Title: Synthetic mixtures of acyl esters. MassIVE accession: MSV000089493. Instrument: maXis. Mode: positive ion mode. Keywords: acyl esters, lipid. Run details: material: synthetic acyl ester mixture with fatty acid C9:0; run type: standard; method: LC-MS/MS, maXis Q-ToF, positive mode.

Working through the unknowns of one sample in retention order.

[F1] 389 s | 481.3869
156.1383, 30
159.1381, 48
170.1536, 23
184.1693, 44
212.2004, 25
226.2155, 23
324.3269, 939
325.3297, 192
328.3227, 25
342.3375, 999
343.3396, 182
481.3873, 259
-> No confident formula. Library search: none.

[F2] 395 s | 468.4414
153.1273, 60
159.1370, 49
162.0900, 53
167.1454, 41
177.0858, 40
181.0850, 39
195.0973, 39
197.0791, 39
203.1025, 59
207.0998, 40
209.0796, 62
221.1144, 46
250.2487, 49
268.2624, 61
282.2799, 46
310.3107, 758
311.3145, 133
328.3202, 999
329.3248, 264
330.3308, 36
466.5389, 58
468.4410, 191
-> Best ion formula, uncertain: C29H58NO3+. (p = 0.80).
Peaks: 468.4410: C29H58NO3+ precursor; 328.3202: C20H42NO2+; 310.3107: C20H40NO+; 282.2799: C18H36NO+; 159.1370: C9H19O2+; 153.1273: C10H17O+

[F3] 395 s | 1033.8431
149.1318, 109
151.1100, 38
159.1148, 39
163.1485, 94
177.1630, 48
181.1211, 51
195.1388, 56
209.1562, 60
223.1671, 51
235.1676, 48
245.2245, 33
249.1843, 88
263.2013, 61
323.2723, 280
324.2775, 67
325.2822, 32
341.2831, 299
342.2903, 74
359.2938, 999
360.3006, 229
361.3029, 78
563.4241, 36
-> Best ion formula, uncertain: C66H113O8+. (p = 0.54).
Peaks: 359.2938: C24H39O2+; 341.2831: C24H37O+; 323.2723: C24H35+; 263.2013: C17H27O2+; 249.1843: C16H25O2+; 195.1388: C12H19O2+; 177.1630: C13H21+; 163.1485: C12H19+; 149.1318: C11H17+

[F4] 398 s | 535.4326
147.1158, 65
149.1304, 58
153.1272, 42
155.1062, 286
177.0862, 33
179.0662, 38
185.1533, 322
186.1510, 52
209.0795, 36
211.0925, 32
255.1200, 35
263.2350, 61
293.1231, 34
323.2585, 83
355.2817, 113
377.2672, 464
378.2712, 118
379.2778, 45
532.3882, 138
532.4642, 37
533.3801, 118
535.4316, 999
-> Low-mass fragments fit 155.1062 C9H15O2+, 153.1272 C10H17O+. No confident formula. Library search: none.

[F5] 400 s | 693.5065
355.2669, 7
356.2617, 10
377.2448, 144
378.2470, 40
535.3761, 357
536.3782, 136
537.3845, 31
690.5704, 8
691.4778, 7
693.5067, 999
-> Best ion formula, uncertain: C42H70NaO6+. (p = 0.65).
Peaks: 693.5067: C42H70NaO6+ precursor; 535.3761: C33H52NaO4+; 377.2448: C24H34NaO2+

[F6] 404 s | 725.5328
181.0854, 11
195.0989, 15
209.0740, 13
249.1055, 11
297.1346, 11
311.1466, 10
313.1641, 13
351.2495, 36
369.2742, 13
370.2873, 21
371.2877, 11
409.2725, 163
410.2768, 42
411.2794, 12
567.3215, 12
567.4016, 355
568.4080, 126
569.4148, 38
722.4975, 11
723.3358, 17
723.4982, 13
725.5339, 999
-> Best ion formula, uncertain: C43H74NaO7+. This scan alone may not settle the call. (p = 0.69).
Peaks: 725.5339: C43H74NaO7+ precursor; 567.4016: C34H56NaO5+; 409.2725: C25H38NaO3+; 351.2495: C19H36NaO4+; 195.0989: C9H16NaO3+

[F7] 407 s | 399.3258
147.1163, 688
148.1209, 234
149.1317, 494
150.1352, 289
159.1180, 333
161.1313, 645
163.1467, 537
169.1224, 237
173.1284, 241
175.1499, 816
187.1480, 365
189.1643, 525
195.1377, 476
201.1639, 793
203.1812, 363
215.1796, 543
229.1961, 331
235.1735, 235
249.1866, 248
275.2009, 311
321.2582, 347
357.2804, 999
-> Best ion formula, uncertain: C27H43O2+.

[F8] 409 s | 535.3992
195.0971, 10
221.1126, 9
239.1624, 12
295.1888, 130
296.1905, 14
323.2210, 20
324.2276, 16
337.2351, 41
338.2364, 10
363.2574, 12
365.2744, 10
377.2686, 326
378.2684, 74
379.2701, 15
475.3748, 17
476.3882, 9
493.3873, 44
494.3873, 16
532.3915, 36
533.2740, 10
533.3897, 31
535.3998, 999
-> Best ion formula, uncertain: C30H56NaO6+. This scan alone may not settle the call.

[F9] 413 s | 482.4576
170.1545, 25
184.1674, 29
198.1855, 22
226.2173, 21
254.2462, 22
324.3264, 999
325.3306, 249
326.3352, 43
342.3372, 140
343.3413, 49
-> C30H60NO3+; most likely C30H59NO3 as [M+H]+. No structure assigned. This scan alone may not settle the call. (p = 0.73).
Peaks: 342.3372: C21H44NO2+; 324.3264: C21H42NO+

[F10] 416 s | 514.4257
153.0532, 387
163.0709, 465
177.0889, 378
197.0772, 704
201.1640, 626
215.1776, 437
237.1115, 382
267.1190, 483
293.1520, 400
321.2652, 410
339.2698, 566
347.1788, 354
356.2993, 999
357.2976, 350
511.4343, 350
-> Best ion formula, uncertain: C33H56NO3+. Much of the strong signal is not assigned to this ion.

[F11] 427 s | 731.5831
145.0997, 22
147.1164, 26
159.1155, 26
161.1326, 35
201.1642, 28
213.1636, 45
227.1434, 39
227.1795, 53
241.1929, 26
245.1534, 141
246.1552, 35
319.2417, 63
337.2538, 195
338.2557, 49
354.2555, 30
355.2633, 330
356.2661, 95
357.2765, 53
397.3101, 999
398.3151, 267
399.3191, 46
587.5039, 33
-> Best ion formula, uncertain: C45H79O7+. (p = 0.58).
Peaks: 397.3101: C27H41O2+; 355.2633: C24H35O2+; 319.2417: C24H31+; 245.1534: C16H21O2+; 227.1795: C17H23+; 213.1636: C16H21+

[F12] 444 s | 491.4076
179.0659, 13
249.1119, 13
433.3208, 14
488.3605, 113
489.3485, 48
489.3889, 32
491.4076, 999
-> Composition C29H56NaO4+; not identified further. This ion alone may not settle the call.

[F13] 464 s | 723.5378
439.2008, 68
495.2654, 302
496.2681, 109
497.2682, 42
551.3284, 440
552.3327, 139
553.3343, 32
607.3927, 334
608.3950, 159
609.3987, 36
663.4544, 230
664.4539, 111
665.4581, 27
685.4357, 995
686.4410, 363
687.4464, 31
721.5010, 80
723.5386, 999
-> Best ion formula, uncertain: C39H77N2NaO6P+. Much of the strong signal is not assigned to this ion.

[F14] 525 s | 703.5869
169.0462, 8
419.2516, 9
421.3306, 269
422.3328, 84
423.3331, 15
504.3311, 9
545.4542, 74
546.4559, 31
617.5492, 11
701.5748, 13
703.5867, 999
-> Best ion formula, uncertain: C44H79O6+.
Peaks: 703.5867: C44H79O6+ precursor; 421.3306: C26H45O4+

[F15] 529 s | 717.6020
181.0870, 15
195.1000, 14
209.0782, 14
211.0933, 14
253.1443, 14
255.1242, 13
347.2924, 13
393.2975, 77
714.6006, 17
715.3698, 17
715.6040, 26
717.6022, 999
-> Best ion formula, uncertain: C43H82NaO6+. This scan alone may not settle the call. (p = 0.82).
Peaks: 717.6022: C43H82NaO6+ precursor; 393.2975: C22H42NaO4+; 347.2924: C21H40NaO2+; 253.1443: C14H21O4+; 211.0933: C9H16NaO4+; 209.0782: C9H14NaO4+; 195.1000: C9H16NaO3+

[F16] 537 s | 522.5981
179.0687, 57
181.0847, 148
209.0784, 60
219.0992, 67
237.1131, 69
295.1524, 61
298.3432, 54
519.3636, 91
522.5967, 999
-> Best ion formula, uncertain: C36H76N+. This scan alone may not settle the call.

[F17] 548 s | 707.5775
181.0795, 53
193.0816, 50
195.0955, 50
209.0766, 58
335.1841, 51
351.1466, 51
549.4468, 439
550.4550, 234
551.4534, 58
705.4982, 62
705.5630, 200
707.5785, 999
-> Ranked ion formulas (unconfirmed): C38H79N2O9+ (80% of fragment height). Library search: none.

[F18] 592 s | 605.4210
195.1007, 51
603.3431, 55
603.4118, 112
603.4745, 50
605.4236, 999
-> Best ion formula, uncertain: C35H58N4NaOS+. This scan alone may not settle the call.

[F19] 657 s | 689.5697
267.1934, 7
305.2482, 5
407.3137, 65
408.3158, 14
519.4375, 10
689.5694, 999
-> Best ion formula, uncertain: C41H78NaO6+. Likely class: Glycerolipids. (p = 0.59).
Peaks: 689.5694: C41H78NaO6+ precursor; 519.4375: C31H60NaO4+; 407.3137: C23H44NaO4+; 305.2482: C20H33O2+; 267.1934: C14H28NaO3+
